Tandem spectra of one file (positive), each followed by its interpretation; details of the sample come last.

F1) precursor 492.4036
m/z 60.0841 | 5%; 102.1285 | 23% = C6H16N+; 149.0219 | 8% = C8H5O3+; 151.0746 | 6% = C9H11O2+; 231.1436 | 3%; 284.3011 | 10%; 350.3409 | 5% = C23H44NO+; 354.3712 | 100% = C23H48NO+; 415.2777 | 10%; 415.3448 | 3%; 419.3061 | 3%; 419.3262 | 3%; 478.3358 | 3%; 478.3893 | 30% = C29H52NO4+ loss of CH2
Assignment: Ion formula C30H54NO4+; adduct and structure open. A better scan would help confirm this. Confidence 0.90. Eluted at 5.1 min.

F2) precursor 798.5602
m/z 149.0224 | 6% = C8H5O3+; 167.0327 | 2%; 184.0726 | 40% = C5H15NO4P+; 279.1583 | 3%; 391.2834 | 37% = C24H39O4+; 615.4843 | 2%; 739.4763 | 4%; 756.5524 | 81% = C42H79NO8P+ loss of C2H2O; 774.5586 | 31%; 780.5516 | 100% = C44H79NO8P+ loss of H2O; 798.5597 | 87% = precursor
Assignment: Probably PC 36:4;O, C44H80NO9P, as [M+H]+. A better scan would help confirm this. Confidence 0.70. Eluted at 4.5 min.

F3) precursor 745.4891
m/z 163.1108 | 4% = C11H15O+; 219.1740 | 100% = C15H23O+; 672.3997 | 3%; 728.4624 | 12% = C44H62N3O6+ loss of NH3; 745.4891 | 92% = precursor
Assignment: [M+NH4]+ of C44H61N3O6; best candidate, uncertain: CC(C)(C)c1cc(Cn2c(=O)n(Cc3cc(C(C)(C)C)c(O)c(C(C)(C)C)c3)c(=O)n(Cc3cc(C(C)(C)C)c(O)c(C(C)(C)C)c3)c2=O)ccc1O. Confidence 0.67. Eluted at 4.2 min.
Possible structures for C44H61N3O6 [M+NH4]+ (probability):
  CC(C)(C)c1cc(Cn2c(=O)n(Cc3cc(C(C)(C)C)c(O)c(C(C)(C)C)c3)c(=O)n(Cc3cc(C(C)(C)C)c(O)c(C(C)(C)C)c3)c2=O)ccc1O, p=0.67
  none of these, p=0.33

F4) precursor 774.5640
m/z 184.0723 | 93% = C5H15NO4P+; 354.3714 | 32% = C23H48NO+; 415.3576 | 4% = C28H47O2+; 478.3875 | 11% = C29H52NO4+; 592.4675 | 45%; 625.4127 | 22%; 642.4381 | 14% = C39H63O5P+•; 687.4735 | 5%; 687.5396 | 50%; 740.5544 | 6%; 756.5419 | 9%; 756.5606 | 10%; 758.5657 | 100%; 774.5589 | 81% = precursor
Assignment: Ion formula probably C42H81NO9P+. Confidence 0.88. Eluted at 5.1 min.

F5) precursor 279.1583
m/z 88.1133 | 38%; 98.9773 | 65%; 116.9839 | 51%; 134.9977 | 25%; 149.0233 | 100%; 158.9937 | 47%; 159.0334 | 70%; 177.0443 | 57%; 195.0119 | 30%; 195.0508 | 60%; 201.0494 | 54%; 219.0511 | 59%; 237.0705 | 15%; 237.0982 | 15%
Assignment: Likely formula C16H22O4 ([M+H]+, ion C16H23O4+). Much of the strong signal is not assigned to this ion. Eluted at 5.1 min.

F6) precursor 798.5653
m/z 184.0727 | 22% = C5H15NO4P+; 391.2838 | 3% = C24H39O4+; 485.3589 | 1%; 643.2911 | 13%; 766.5713 | 7%; 780.5534 | 69% = C44H79NO8P+ loss of H2O; 784.5828 | 10%; 796.0091 | 1%; 798.5641 | 100% = precursor
Assignment: Likely formula C44H80NO9P ([M+H]+, ion C44H81NO9P+). Confidence 0.87. Eluted at 5.0 min.

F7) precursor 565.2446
m/z 159.0797 | 2%; 213.1645 | 1%; 215.1423 | 3% = C15H19O+; 223.0503 | 17%; 241.0606 | 3% = C11H14O4P+; 271.2037 | 4% = C19H27O+; 279.1130 | 12%; 297.1219 | 2%; 335.1761 | 7%; 397.0589 | 5% = C17H19O7P2+; 453.1195 | 16% = C21H27O7P2+; 509.1831 | 65% = C25H35O7P2+ loss of C4H8; 513.1702 | 1%; 565.2452 | 100% = precursor
Assignment: Ion formula probably C29H43O7P2+. Confidence 0.58. Eluted at 4.8 min.

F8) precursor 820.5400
m/z 184.0716 | 4%; 429.2375 | 2%; 430.2426 | 2%; 430.3871 | 1% = C25H52NO4+; 478.3875 | 24%; 637.4764 | 12%; 761.4700 | 12% = C41H71NaO9P+ loss of C3H9N; 802.5374 | 6% = C44H78NNaO8P+ loss of H2O; 817.9308 | 1%; 820.5447 | 100% = precursor
Assignment: Probably PC 36:4;O, C44H80NO9P, as [M+Na]+. Confidence 0.81. Eluted at 4.1 min.

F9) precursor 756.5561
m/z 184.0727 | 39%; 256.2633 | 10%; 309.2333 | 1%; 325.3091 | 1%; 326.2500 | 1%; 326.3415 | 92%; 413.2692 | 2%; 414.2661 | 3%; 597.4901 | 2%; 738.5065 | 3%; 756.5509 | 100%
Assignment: Tentative formulas, best first: C42H79NO8P+ 0.23. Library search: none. Eluted at 4.2 min.

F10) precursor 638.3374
m/z 223.0512 | 2%; 271.2053 | 2%; 279.1141 | 2%; 335.1764 | 3%; 453.1217 | 4% = C21H27O7P2+; 509.1848 | 18% = C25H35O7P2+; 565.2474 | 13% = C29H43O7P2+ loss of C4H11N; 621.3090 | 100% = C33H51O7P2+ loss of NH3; 638.3361 | 16% = precursor
Assignment: Ion formula probably C33H54NO7P2+. Confidence 0.59. Eluted at 4.6 min.
Possible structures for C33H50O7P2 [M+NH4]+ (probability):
  CC(C)(C)c1ccc(OP2OCC3(CO2)COP(=O)(Oc2ccc(C(C)(C)C)cc2C(C)(C)C)OC3)c(C(C)(C)C)c1, p=0.39
  none of these, p=0.61

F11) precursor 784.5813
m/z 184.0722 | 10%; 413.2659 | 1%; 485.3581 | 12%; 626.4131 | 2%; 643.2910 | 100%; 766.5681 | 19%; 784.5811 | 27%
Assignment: Ion formula probably C44H83NO8P+. Much of the strong signal is not assigned to this ion. Eluted at 5.0 min.

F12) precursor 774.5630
m/z 184.0725 | 21% = C5H15NO4P+; 326.3412 | 3%; 756.5516 | 100% = C42H79NO8P+ loss of H2O; 774.5579 | 27% = precursor
Assignment: Ion formula probably C42H81NO9P+. Confidence 0.63. Eluted at 4.2 min.

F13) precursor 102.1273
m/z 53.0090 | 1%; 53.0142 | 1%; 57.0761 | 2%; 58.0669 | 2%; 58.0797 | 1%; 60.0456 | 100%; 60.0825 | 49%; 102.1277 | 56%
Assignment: Ion formula probably C6H16N+. Much of the strong signal is not assigned to this ion. Eluted at 5.1 min.

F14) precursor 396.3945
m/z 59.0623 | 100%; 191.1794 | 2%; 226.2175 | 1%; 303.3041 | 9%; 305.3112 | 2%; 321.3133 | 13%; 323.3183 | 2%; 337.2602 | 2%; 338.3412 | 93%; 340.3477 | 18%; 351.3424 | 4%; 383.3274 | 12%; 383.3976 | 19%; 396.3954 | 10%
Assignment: Ion formula C24H50N3O+; adduct and structure open. Another ion of the same compound would help confirm this. Eluted at 4.5 min.

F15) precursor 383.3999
m/z 149.1310 | 1%; 163.1470 | 2%; 226.2131 | 1%; 254.2479 | 1%; 268.2653 | 1%; 296.3004 | 1%; 303.3053 | 9%; 305.3087 | 1%; 321.3141 | 15%; 323.3227 | 3%; 338.2804 | 1%; 338.3410 | 100% = C22H44NO+ loss of C2H7N; 340.3481 | 15%; 383.4008 | 13% = precursor
Assignment: Ion formula probably C24H51N2O+. Confidence 0.83. Eluted at 4.5 min.

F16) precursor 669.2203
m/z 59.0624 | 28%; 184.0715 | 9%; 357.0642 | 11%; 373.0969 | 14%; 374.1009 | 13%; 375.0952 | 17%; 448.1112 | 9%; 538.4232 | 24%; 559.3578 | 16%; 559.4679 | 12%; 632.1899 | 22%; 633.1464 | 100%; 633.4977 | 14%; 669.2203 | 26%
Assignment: Likely siloxane background ion. A better scan would help confirm this. Confidence 0.93. Eluted at 4.0 min.

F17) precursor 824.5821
m/z 184.0733 | 25% = C5H15NO4P+; 355.0690 | 2%; 371.1013 | 2%; 429.0894 | 1%; 445.1197 | 1%; 621.3088 | 1%; 644.2935 | 2%; 659.2652 | 4%; 702.2123 | 5%; 806.5670 | 100% = C46H81NO8P+ loss of H2O; 824.5778 | 85% = precursor
Assignment: Tentatively the lipid PC 38:5;O (C46H82NO9P, [M+H]+). Confidence 0.61. Eluted at 4.7 min.

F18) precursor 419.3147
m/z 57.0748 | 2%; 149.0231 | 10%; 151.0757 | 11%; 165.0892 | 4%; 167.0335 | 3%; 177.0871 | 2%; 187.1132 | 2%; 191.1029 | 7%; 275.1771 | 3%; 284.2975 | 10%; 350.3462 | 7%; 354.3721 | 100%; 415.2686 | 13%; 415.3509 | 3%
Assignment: Ion formula C26H43O4+; adduct and structure open. A better scan would help confirm this. Much of the strong signal is not assigned to this ion. Eluted at 5.0 min.

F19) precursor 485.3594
m/z 132.1391 | 1%; 301.1405 | 2% = C16H22NaO4+; 391.2849 | 7% = C24H39O4+ loss of C5H11Na; 413.2659 | 25% = C24H38NaO4+ loss of C5H12; 419.3194 | 1%; 425.3402 | 1%; 431.4006 | 1%; 436.3439 | 10%; 449.3366 | 12%; 449.3751 | 2%; 467.3496 | 1% = C29H48NaO3+ loss of H2O; 485.3590 | 100% = precursor
Assignment: Ion formula probably C29H50NaO4+. Another ion of the same compound would help confirm this. Confidence 0.85. Eluted at 5.0 min.

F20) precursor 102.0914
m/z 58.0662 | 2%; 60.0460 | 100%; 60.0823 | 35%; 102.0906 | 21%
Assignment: Ion formula probably C5H12NO+. Much of the strong signal is not assigned to this ion. Eluted at 4.0 min.

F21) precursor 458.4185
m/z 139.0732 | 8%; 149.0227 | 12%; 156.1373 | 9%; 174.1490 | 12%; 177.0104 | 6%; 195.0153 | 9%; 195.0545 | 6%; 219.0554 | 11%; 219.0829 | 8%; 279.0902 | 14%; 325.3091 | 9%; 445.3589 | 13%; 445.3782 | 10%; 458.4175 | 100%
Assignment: Ion formula probably C27H56NO4+. A better scan would help confirm this. Eluted at 5.1 min.

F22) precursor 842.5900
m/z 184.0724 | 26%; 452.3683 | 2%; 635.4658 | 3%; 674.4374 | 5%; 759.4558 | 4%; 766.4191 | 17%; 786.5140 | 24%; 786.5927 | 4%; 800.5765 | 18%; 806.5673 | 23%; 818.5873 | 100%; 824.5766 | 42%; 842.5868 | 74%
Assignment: Losses from the precursor: H2O to 824.5766, 2 H2O to 806.5673, C2H2O to 800.5765. Formula: undetermined. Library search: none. Eluted at 4.3 min.

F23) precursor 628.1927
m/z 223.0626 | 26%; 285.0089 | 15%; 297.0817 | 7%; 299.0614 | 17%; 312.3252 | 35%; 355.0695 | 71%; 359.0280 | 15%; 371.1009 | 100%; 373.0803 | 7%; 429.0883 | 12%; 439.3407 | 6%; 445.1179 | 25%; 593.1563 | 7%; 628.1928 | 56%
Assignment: Likely siloxane background ion. Confidence 0.95. Eluted at 4.1 min.

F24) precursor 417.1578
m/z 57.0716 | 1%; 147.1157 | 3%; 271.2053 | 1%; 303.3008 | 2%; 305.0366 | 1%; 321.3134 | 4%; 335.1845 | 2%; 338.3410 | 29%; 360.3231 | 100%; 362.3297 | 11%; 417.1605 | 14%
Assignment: Ion formula probably C19H31O6P2+. A better scan would help confirm this. Much of the strong signal is not assigned to this ion. Eluted at 4.6 min.

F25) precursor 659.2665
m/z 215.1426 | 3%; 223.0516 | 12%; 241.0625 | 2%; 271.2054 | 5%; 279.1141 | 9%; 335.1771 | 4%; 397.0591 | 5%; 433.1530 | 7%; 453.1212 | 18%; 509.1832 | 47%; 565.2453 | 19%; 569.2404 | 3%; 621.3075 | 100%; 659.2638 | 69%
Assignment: Ion formula probably C33H50KO7P2+. Eluted at 4.7 min.

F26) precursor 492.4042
m/z 57.0715 | 1%; 60.0812 | 2%; 102.1282 | 100% = C6H16N+; 307.1088 | 6%; 363.1700 | 19%; 419.2311 | 2%; 475.2942 | 2%; 492.4034 | 24% = precursor
Assignment: Ion formula probably C30H54NO4+. Confidence 0.74. Eluted at 4.0 min.

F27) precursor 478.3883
m/z 59.0620 | 2%; 88.0813 | 5%; 88.1125 | 100% = C5H14N+; 149.0235 | 12% = C8H5O3+; 151.0766 | 4%; 191.0701 | 3%; 205.1206 | 1%; 284.2955 | 9% = C18H38NO+; 350.3424 | 3%; 354.3718 | 70% = C23H48NO+; 415.2763 | 3%; 415.3576 | 4%; 419.3082 | 8%; 478.3871 | 17% = precursor
Assignment: Ion formula probably C29H52NO4+. Confidence 0.75. Eluted at 5.0 min.

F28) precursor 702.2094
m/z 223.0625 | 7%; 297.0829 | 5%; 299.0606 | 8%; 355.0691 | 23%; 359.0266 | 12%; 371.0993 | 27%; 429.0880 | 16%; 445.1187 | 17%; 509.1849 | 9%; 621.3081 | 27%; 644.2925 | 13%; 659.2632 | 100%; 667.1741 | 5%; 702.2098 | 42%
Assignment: Likely siloxane background ion. A better scan would help confirm this. Confidence 0.90. Eluted at 4.7 min.

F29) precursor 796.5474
m/z 184.0722 | 18% = C5H15NO4P+; 297.2779 | 1%; 430.3863 | 8% = C25H52NO4+; 563.2316 | 1%; 589.2797 | 2%; 613.4780 | 3%; 619.2920 | 22%; 636.3184 | 2%; 636.4480 | 1%; 737.4673 | 5%; 778.5372 | 29% = C44H77NO8P+ loss of H2O; 796.5463 | 100% = precursor
Assignment: Likely formula C44H78NO9P ([M+H]+, ion C44H79NO9P+). Confidence 0.71. Eluted at 4.4 min.

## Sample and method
This injection: run type: pooled QC
Title: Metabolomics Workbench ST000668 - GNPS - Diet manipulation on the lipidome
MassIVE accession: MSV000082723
